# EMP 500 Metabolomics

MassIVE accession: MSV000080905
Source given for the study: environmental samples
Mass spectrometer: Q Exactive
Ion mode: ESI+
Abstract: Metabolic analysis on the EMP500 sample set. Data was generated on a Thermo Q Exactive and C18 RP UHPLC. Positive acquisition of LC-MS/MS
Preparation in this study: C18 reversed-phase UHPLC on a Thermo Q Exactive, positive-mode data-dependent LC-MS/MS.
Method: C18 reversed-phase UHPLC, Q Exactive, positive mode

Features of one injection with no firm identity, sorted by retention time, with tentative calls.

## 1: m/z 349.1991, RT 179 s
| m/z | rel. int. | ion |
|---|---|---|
| 67.055 | 7 | C5H7+ |
| 81.070 | 6 | C6H9+ |
| 105.070 | 6 | C8H9+ |
| 109.101 | 100 | C8H13+ |
| 110.104 | 5 |  |
| 133.065 | 7 | C9H9O+ |
| 135.080 | 9 | C9H11O+ |
| 149.096 | 10 | C10H13O+ |
| 161.060 | 5 | C10H9O2+ |
| 177.091 | 6 | C11H13O2+ |
| 179.070 | 11 | C10H11O3+ |
| 217.159 | 14 | C15H21O+ |
| 331.188 | 6 |  |
| 349.199 | 70 | precursor |
Call: Ion C20H29O5+, likely [M+H]+ of C20H28O5; structure open. (p = 0.74)

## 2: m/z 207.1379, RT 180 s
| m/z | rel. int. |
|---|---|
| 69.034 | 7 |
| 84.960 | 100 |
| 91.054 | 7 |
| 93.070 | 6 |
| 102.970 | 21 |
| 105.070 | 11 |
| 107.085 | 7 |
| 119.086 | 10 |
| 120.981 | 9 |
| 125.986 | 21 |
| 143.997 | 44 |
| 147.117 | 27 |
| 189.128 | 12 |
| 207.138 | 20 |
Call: Ion C13H19O2+, likely [M+H]+ of C13H18O2; structure open. Some main peaks are unassigned, so the spectrum may be mixed.

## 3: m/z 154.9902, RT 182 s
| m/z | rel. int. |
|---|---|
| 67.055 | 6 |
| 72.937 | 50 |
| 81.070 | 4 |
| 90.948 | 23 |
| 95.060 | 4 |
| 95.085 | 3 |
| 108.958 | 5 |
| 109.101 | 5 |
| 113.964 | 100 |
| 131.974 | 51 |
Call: Reads as inorganic or metal-containing ion. (p = 0.80)

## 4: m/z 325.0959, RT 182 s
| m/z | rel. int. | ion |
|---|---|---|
| 81.070 | 74 | C6H9+ |
| 95.086 | 44 | C7H11+ |
| 105.070 | 34 | C8H9+ |
| 106.065 | 34 | C7H8N+ |
| 107.086 | 40 | C8H11+ |
| 119.086 | 49 | C9H11+ |
| 122.060 | 71 | C7H8NO+ |
| 145.101 | 36 | C11H13+ |
| 156.077 | 61 | C6H10N3O2+ |
| 170.027 | 65 | C7H8NO2S+ |
| 275.201 | 55 |  |
| 289.216 | 37 |  |
| 306.243 | 41 |  |
| 325.096 | 100 | precursor |
Call: Ion C13H17N4O4S+, likely [M+H]+ of C13H16N4O4S; structure open. Class: Benzene and substituted derivatives. A better scan would help confirm this. (p = 0.91).
Chance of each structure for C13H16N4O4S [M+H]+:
  CNc1ccc(S(=O)(=O)Nc2cc(OC)nc(OC)n2)cc1 (in silico): 0.13
  something else: 0.87

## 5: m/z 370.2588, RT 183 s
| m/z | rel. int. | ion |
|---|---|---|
| 67.055 | 65 | C5H7+ |
| 79.054 | 88 | C6H7+ |
| 81.070 | 97 | C6H9+ |
| 89.060 | 67 |  |
| 91.054 | 69 | C7H7+ |
| 93.070 | 63 | C7H9+ |
| 105.070 | 89 | C8H9+ |
| 107.086 | 70 | C8H11+ |
| 109.065 | 68 | C7H9O+ |
| 109.101 | 62 | C8H13+ |
| 119.086 | 77 | C9H11+ |
| 131.086 | 83 | C10H11+ |
| 233.165 | 100 |  |
| 269.107 | 72 |  |
Call: Ion formula probably C20H36NO5+. (p = 0.61)

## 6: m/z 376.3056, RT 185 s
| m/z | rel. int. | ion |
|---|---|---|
| 59.050 | 10 | C3H7O+ |
| 67.055 | 11 | C5H7+ |
| 69.034 | 100 | C4H5O+ |
| 71.086 | 13 | C5H11+ |
| 81.070 | 23 | C6H9+ |
| 87.044 | 29 | C4H7O2+ |
| 91.054 | 12 | C7H7+ |
| 93.070 | 22 | C7H9+ |
| 101.060 | 23 | C5H9O2+ |
| 105.070 | 14 | C8H9+ |
| 107.049 | 10 | C7H7O+ |
| 109.101 | 25 | C8H13+ |
| 155.070 | 27 | C8H11O3+ |
| 359.218 | 12 |  |
Call: Ion C20H42NO5+, likely [M+NH4]+ of C20H38O5; structure open. (p = 0.76)

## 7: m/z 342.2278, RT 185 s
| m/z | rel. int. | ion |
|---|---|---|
| 69.070 | 88 | C5H9+ |
| 79.054 | 53 | C6H7+ |
| 81.070 | 81 | C6H9+ |
| 91.054 | 60 | C7H7+ |
| 93.070 | 55 | C7H9+ |
| 95.086 | 53 | C7H11+ |
| 97.065 | 100 | C6H9O+ |
| 105.070 | 70 | C8H9+ |
| 109.065 | 70 | C7H9O+ |
| 109.101 | 54 | C8H13+ |
| 119.085 | 67 | C9H11+ |
| 131.085 | 58 | C10H11+ |
| 184.133 | 73 | C10H18NO2+ |
| 216.160 | 68 | C11H22NO3+ |
Call: Ion formula probably C18H32NO5+. (p = 0.62)

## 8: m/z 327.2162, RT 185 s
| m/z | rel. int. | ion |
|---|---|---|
| 67.055 | 19 | C5H7+ |
| 81.070 | 37 | C6H9+ |
| 83.086 | 24 | C6H11+ |
| 93.070 | 28 | C7H9+ |
| 95.086 | 30 | C7H11+ |
| 97.101 | 51 | C7H13+ |
| 107.086 | 21 | C8H11+ |
| 123.080 | 100 | C8H11O+ |
| 125.096 | 56 | C8H13O+ |
| 187.133 | 20 | C10H19O3+ |
| 189.112 | 45 | C9H17O4+ |
| 273.185 | 50 | C18H25O2+ (loss of 3 H2O) |
| 291.195 | 69 | C18H27O3+ (loss of 2 H2O) |
| 309.205 | 25 | C18H29O4+ (loss of H2O) |
Call: Ion C18H31O5+, likely [M+H]+ of C18H30O5; structure open. (p = 0.75)

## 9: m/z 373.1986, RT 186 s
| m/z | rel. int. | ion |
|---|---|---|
| 81.070 | 3 | C6H9+ |
| 93.070 | 4 | C7H9+ |
| 95.085 | 3 | C7H11+ |
| 107.086 | 3 | C8H11+ |
| 119.086 | 3 | C9H11+ |
| 131.086 | 3 | C10H11+ |
| 148.004 | 3 |  |
| 166.123 | 3 |  |
| 184.134 | 6 |  |
| 216.160 | 8 |  |
| 272.223 | 6 |  |
| 355.188 | 15 | C20H28NaO4+ (loss of H2O) |
| 356.187 | 4 |  |
| 373.199 | 100 | precursor |
Call: Ion C20H30NaO5+, likely [M+Na]+ of C20H30O5; structure open. (p = 0.73)

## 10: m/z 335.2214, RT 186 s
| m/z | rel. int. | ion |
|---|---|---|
| 67.055 | 27 | C5H7+ |
| 81.070 | 43 | C6H9+ |
| 91.054 | 26 | C7H7+ |
| 93.070 | 32 | C7H9+ |
| 95.085 | 32 | C7H11+ |
| 105.070 | 25 | C8H9+ |
| 107.086 | 24 | C8H11+ |
| 109.101 | 25 | C8H13+ |
| 119.086 | 23 | C9H11+ |
| 121.101 | 30 | C9H13+ |
| 126.022 | 100 |  |
| 131.086 | 32 | C10H11+ |
| 133.101 | 23 | C10H13+ |
| 299.200 | 28 | C20H27O2+ (loss of 2 H2O) |
Call: Composition C20H31O4+; not identified further. (p = 1.00).
Chance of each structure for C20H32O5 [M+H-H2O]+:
  CCC=CCC(O)C=CC1C(O)CC(=O)C1CCCCCCC(=O)O: 0.04
  CCC(O)C=CC1C(O)CC(=O)C1CC=CCCCCCCC(=O)O: 0.03
  something else: 0.93

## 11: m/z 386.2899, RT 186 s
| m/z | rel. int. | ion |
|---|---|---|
| 81.070 | 57 | C6H9+ |
| 93.070 | 52 | C7H9+ |
| 107.086 | 48 | C8H11+ |
| 131.086 | 71 | C10H11+ |
| 133.101 | 45 | C10H13+ |
| 145.101 | 48 | C11H13+ |
| 159.117 | 47 | C12H15+ |
| 171.117 | 58 | C13H15+ |
| 175.112 | 44 | C12H15O+ |
| 237.164 | 46 |  |
| 255.175 | 66 | C18H23O+ |
| 273.185 | 100 | C18H25O2+ |
| 287.201 | 80 | C19H27O2+ (loss of C2H13NO3) |
| 305.209 | 46 |  |
Call: Ion formula probably C21H40NO5+. (p = 0.86).
Chance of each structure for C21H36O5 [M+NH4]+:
  Carboprost, CCCCCC(C)(O)C=CC1C(O)CC(O)C1CC=CCCCC(=O)O: 0.10
  something else: 0.90

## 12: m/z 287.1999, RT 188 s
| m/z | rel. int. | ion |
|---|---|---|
| 57.070 | 42 | C4H9+ |
| 67.055 | 18 | C5H7+ |
| 81.070 | 24 | C6H9+ |
| 109.102 | 16 | C8H13+ |
| 117.070 | 22 | C9H9+ |
| 131.086 | 23 | C10H11+ |
| 145.102 | 21 | C11H13+ |
| 157.102 | 16 | C12H13+ |
| 159.117 | 23 | C12H15+ |
| 171.117 | 38 | C13H15+ |
| 175.016 | 100 |  |
| 231.079 | 33 |  |
| 255.175 | 21 | C18H23O+ (loss of CH4O) |
| 287.201 | 42 | precursor |
Call: Composition C19H27O2+; not identified further. (p = 1.00)

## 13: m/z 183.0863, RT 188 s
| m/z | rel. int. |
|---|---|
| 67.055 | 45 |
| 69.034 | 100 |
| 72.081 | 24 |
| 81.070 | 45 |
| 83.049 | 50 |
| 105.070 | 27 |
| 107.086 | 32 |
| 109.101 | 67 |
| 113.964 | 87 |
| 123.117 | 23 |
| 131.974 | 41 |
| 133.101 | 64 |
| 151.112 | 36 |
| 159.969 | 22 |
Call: Composition C6H15O6+; not identified further. Some main peaks are unassigned, so the spectrum may be mixed.

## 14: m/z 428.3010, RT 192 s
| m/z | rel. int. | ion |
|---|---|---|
| 71.050 | 36 | C4H7O+ |
| 81.070 | 40 | C6H9+ |
| 91.054 | 38 | C7H7+ |
| 105.070 | 91 | C8H9+ |
| 107.086 | 40 | C8H11+ |
| 130.159 | 53 |  |
| 143.086 | 41 | C11H11+ |
| 145.101 | 55 | C11H13+ |
| 157.101 | 45 | C12H13+ |
| 175.111 | 38 | C12H15O+ |
| 192.139 | 100 | C12H18NO+ |
| 198.185 | 51 | C12H24NO+ |
| 233.154 | 55 | C15H21O2+ |
| 370.313 | 45 |  |
Call: Composition C23H42NO6+; not identified further. A better scan would help confirm this. (p = 0.94)

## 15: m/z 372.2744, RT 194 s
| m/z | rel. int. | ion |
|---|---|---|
| 67.055 | 46 | C5H7+ |
| 79.054 | 48 | C6H7+ |
| 81.070 | 63 | C6H9+ |
| 91.054 | 47 | C7H7+ |
| 93.070 | 59 | C7H9+ |
| 95.085 | 52 | C7H11+ |
| 107.085 | 50 | C8H11+ |
| 117.070 | 72 | C9H9+ |
| 119.085 | 52 | C9H11+ |
| 131.086 | 71 | C10H11+ |
| 133.101 | 46 | C10H13+ |
| 145.101 | 46 | C11H13+ |
| 301.216 | 62 | C20H29O2+ (loss of H9NO3) |
| 355.189 | 100 |  |
Call: Ion C20H38NO5+, likely [M+NH4]+ of C20H34O5; structure open. (p = 0.94).
Chance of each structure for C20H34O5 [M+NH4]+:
  alprostadil, CCCCCC(O)C=CC1C(O)CC(=O)C1CCCCCCC(=O)O: 0.08
  Prostaglandin H1, CCCCCC(O)C=CC1C2CC(OO2)C1CCCCCCC(=O)O: 0.07
  CCC(O)C=CC1C(O)CC(O)C1CC=CCCCCCCC(=O)O: 0.06
  something else: 0.79

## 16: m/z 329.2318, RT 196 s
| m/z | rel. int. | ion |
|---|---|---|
| 71.086 | 18 | C5H11+ |
| 81.070 | 23 | C6H9+ |
| 83.086 | 21 | C6H11+ |
| 93.070 | 18 | C7H9+ |
| 95.049 | 21 | C6H7O+ |
| 97.101 | 20 | C7H13+ |
| 125.096 | 20 | C8H13O+ |
| 139.112 | 19 | C9H15O+ |
| 157.122 | 25 | C9H17O2+ |
| 163.112 | 25 | C11H15O+ |
| 193.122 | 36 |  |
| 211.133 | 35 | C12H19O3+ |
| 293.211 | 71 | C18H29O3+ (loss of 2 H2O) |
| 311.161 | 100 |  |
Call: Ion C18H33O5+, likely [M+H]+ of C18H32O5; structure open. (p = 0.81)

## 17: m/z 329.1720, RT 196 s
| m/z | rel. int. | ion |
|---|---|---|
| 67.054 | 10 | C5H7+ |
| 71.086 | 10 | C5H11+ |
| 81.070 | 13 | C6H9+ |
| 83.086 | 12 | C6H11+ |
| 93.070 | 12 | C7H9+ |
| 109.101 | 12 | C8H13+ |
| 125.096 | 10 | C8H13O+ |
| 139.112 | 13 | C9H15O+ |
| 157.122 | 14 | C9H17O2+ |
| 193.122 | 12 | C12H17O2+ |
| 211.133 | 14 | C12H19O3+ |
| 293.211 | 38 |  |
| 311.161 | 100 | C18H24NaO3+ (loss of H2O) |
| 329.172 | 97 | precursor |
Call: Ion formula probably C18H26NaO4+. (p = 0.83)

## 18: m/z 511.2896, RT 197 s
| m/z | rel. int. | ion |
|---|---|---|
| 91.054 | 30 | C7H7+ |
| 105.070 | 36 | C8H9+ |
| 117.070 | 46 | C9H9+ |
| 119.086 | 36 | C9H11+ |
| 131.086 | 59 | C10H11+ |
| 133.101 | 33 | C10H13+ |
| 145.101 | 51 | C11H13+ |
| 159.117 | 74 | C12H15+ |
| 171.117 | 32 | C13H15+ |
| 173.133 | 94 | C13H17+ |
| 183.117 | 32 | C14H15+ |
| 239.179 | 47 | C18H23+ |
| 257.190 | 85 | C18H25O+ |
| 349.238 | 100 | C21H33O4+ |
Call: Tentatively the lipid MGMG 18:5 (C27H42O9, [M+H]+). (p = 0.67)

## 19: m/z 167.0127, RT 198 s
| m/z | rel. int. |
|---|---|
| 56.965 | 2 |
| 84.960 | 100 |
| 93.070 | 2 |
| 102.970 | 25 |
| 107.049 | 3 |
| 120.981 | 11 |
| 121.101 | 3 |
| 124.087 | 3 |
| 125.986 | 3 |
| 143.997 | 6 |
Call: Reads as inorganic or metal-containing ion. (p = 0.80)

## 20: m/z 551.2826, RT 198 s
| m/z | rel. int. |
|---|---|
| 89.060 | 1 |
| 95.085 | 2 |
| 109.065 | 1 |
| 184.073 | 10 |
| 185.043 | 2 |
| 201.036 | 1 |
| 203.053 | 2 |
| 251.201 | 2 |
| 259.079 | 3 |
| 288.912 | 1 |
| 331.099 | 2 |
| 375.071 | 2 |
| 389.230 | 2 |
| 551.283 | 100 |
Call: Ranked ion formulas (unconfirmed): C27H44NaO10+, score 0.17. Losses from the precursor: C6H10O5 to 389.230. By mass alone: 109.065 C7H9O+, 95.085 C7H11+, 89.060 C4H9O2+.

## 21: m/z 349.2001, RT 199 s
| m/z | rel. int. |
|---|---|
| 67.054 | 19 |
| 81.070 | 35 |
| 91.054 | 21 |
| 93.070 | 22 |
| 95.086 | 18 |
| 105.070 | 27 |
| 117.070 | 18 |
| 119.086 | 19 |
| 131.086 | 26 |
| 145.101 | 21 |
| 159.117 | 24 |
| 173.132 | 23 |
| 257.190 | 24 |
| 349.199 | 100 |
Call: Ranked ion formulas (unconfirmed): C20H29O5+, score 0.87. If C20H29O5+: fragments: 257.190 C18H25O+, 173.132 C13H17+, 159.117 C12H15+, 145.101 C11H13+, 131.086 C10H11+, 119.086 C9H11+, 117.070 C9H9+, 105.070 C8H9+, 95.086 C7H11+, 93.070 C7H9+, 91.054 C7H7+, 81.070 C6H9+, 67.054 C5H7+.

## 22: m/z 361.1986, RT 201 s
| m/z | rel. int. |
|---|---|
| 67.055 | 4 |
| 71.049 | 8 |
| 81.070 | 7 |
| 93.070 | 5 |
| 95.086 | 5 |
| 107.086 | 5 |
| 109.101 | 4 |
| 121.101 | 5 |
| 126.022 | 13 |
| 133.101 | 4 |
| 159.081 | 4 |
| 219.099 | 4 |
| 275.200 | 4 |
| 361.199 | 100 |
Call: By mass alone: 133.101 C10H13+, 121.101 C9H13+, 109.101 C8H13+, 107.086 C8H11+, 95.086 C7H11+, 93.070 C7H9+, 81.070 C6H9+, 71.049 C4H7O+, 67.055 C5H7+.

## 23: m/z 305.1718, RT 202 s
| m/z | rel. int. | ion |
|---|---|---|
| 67.055 | 13 | C5H7+ |
| 81.070 | 13 | C6H9+ |
| 91.054 | 21 | C7H7+ |
| 93.070 | 11 | C7H9+ |
| 107.086 | 12 | C8H11+ |
| 109.065 | 10 | C7H9O+ |
| 119.086 | 10 | C9H11+ |
| 131.086 | 13 | C10H11+ |
| 133.102 | 9 | C10H13+ |
| 145.102 | 12 | C11H13+ |
| 159.118 | 11 |  |
| 161.097 | 12 | C11H13O+ |
| 273.186 | 12 |  |
| 305.174 | 100 | precursor |
Call: Ion formula probably C16H26NaO4+. (p = 0.82)

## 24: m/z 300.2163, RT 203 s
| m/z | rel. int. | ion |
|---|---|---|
| 67.054 | 59 | C5H7+ |
| 79.054 | 58 | C6H7+ |
| 81.070 | 69 | C6H9+ |
| 89.060 | 100 |  |
| 93.070 | 68 | C7H9+ |
| 105.070 | 77 | C8H9+ |
| 107.086 | 68 | C8H11+ |
| 117.070 | 63 | C9H9+ |
| 121.101 | 63 | C9H13+ |
| 129.070 | 56 | C10H9+ |
| 131.086 | 97 | C10H11+ |
| 145.101 | 65 | C11H13+ |
| 149.060 | 77 | C9H9O2+ |
| 159.081 | 73 | C11H11O+ |
Call: Ion formula probably C16H30NO4+. (p = 0.70)

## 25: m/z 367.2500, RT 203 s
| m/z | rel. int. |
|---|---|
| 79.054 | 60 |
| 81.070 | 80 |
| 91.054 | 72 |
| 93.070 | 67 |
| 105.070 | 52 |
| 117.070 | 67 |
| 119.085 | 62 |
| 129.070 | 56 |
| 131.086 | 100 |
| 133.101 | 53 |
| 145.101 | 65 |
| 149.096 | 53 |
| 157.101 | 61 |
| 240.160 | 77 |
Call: By mass alone: 157.101 C12H13+, 145.101 C11H13+, 133.101 C10H13+, 131.086 C10H11+, 129.070 C10H9+, 119.085 C9H11+, 117.070 C9H9+, 105.070 C8H9+, 93.070 C7H9+, 91.054 C7H7+, 81.070 C6H9+, 79.054 C6H7+.

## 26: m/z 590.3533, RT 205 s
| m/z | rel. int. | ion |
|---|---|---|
| 91.054 | 42 | C7H7+ |
| 93.070 | 36 | C7H9+ |
| 105.070 | 35 | C8H9+ |
| 117.070 | 64 | C9H9+ |
| 119.085 | 36 | C9H11+ |
| 131.085 | 42 | C10H11+ |
| 159.117 | 43 | C12H15+ |
| 169.101 | 42 | C13H13+ |
| 173.133 | 40 | C13H17+ |
| 183.117 | 64 | C14H15+ |
| 201.128 | 50 | C14H17O+ |
| 283.204 | 36 | C20H27O+ |
| 293.174 | 100 | C17H25O4+ |
| 375.252 | 40 |  |
Call: Ion C29H52NO11+, likely [M+NH4]+ of C29H48O11; structure open. A better scan would help confirm this. (p = 0.71)

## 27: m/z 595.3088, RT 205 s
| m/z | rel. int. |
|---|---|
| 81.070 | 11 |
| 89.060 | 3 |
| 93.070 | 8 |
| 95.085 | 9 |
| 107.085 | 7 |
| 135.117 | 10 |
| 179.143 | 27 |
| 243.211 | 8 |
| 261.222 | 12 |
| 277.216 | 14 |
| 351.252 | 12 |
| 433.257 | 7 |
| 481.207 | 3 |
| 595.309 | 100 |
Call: Ranked ion formulas (unconfirmed): C31H47O11+, score 0.36. Losses from the precursor: C6H10O5 to 433.257. By mass alone: 135.117 C10H15+, 107.085 C8H11+, 95.085 C7H11+, 93.070 C7H9+, 89.060 C4H9O2+, 81.070 C6H9+.

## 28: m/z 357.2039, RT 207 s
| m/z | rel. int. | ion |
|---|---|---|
| 67.054 | 11 | C5H7+ |
| 81.070 | 16 | C6H9+ |
| 91.054 | 14 | C7H7+ |
| 93.070 | 13 | C7H9+ |
| 95.086 | 12 | C7H11+ |
| 105.070 | 11 | C8H9+ |
| 119.086 | 11 | C9H11+ |
| 121.101 | 9 | C9H13+ |
| 131.086 | 13 | C10H11+ |
| 147.117 | 9 | C11H15+ |
| 231.100 | 9 | C12H16NaO3+ |
| 321.182 | 11 |  |
| 339.193 | 62 | C20H28NaO3+ (loss of H2O) |
| 357.204 | 100 | precursor |
Call: Ion C20H30NaO4+, likely [M+Na]+ of C20H30O4; structure open. (p = 0.78)

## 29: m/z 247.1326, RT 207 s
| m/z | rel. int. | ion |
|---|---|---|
| 79.054 | 26 | C6H7+ |
| 81.070 | 19 | C6H9+ |
| 91.054 | 52 | C7H7+ |
| 93.070 | 28 | C7H9+ |
| 105.070 | 42 | C8H9+ |
| 117.070 | 28 | C9H9+ |
| 119.086 | 43 | C9H11+ |
| 124.087 | 100 |  |
| 129.070 | 15 | C10H9+ |
| 131.085 | 23 | C10H11+ |
| 133.065 | 21 | C9H9O+ |
| 133.101 | 15 | C10H13+ |
| 145.101 | 16 | C11H13+ |
| 169.101 | 18 | C13H13+ (loss of C2H6O3) |
Call: Composition C15H19O3+; not identified further. (p = 1.00)
